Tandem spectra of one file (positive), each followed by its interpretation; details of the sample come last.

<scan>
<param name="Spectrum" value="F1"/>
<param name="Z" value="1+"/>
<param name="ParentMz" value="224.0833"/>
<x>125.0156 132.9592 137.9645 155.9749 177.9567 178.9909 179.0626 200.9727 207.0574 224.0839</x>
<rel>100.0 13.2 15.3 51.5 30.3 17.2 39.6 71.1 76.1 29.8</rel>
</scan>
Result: Best ion formula, uncertain: C12H15ClNO+. The call may need more than this one scan. Observed at 3.3 min.

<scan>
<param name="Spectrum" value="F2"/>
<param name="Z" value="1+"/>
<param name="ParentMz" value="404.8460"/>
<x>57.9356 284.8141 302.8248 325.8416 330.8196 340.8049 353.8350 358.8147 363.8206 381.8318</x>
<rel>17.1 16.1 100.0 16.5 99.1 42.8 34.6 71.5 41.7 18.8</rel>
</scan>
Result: Likely inorganic or metal-containing ion. (p = 0.80). Observed at 5.7 min.

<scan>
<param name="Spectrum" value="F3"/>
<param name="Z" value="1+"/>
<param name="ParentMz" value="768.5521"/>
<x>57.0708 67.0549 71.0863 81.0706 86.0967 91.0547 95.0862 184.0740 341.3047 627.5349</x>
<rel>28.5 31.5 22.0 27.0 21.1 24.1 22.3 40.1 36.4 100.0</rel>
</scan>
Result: Ion formula C43H79NO8P+; adduct and structure open. Class: Glycerophospholipids. (p = 0.99). Observed at 5.7 min.
Peaks: 57.0708: C4H9+; 67.0549: C5H7+; 71.0863: C5H11+; 81.0706: C6H9+; 86.0967: C5H12N+; 91.0547: C7H7+; 95.0862: C7H11+; 184.0740: C5H15NO4P+

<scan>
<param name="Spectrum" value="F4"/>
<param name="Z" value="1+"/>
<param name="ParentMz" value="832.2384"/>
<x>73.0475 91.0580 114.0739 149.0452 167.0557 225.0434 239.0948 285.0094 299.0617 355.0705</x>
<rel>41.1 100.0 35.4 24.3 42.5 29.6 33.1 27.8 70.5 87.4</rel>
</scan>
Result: Likely siloxane background ion. (p = 0.95). Observed at 5.4 min.

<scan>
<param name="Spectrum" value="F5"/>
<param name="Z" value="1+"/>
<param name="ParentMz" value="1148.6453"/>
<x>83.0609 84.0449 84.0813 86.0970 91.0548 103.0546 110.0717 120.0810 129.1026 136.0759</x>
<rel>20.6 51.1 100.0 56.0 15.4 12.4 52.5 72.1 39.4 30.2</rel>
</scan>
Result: By mass alone: 136.0759 C8H10NO+, 129.1026 C6H13N2O+, 120.0810 C8H10N+, 110.0717 C5H8N3+, 103.0546 C8H7+, 91.0548 C7H7+, 86.0970 C5H12N+, 84.0813 C5H10N+, 84.0449 C4H6NO+, 83.0609 C4H7N2+. No formula scored well. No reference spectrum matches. Observed at 6.0 min.

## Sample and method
MS platform: Q Exactive Plus
Run type: blank
Method: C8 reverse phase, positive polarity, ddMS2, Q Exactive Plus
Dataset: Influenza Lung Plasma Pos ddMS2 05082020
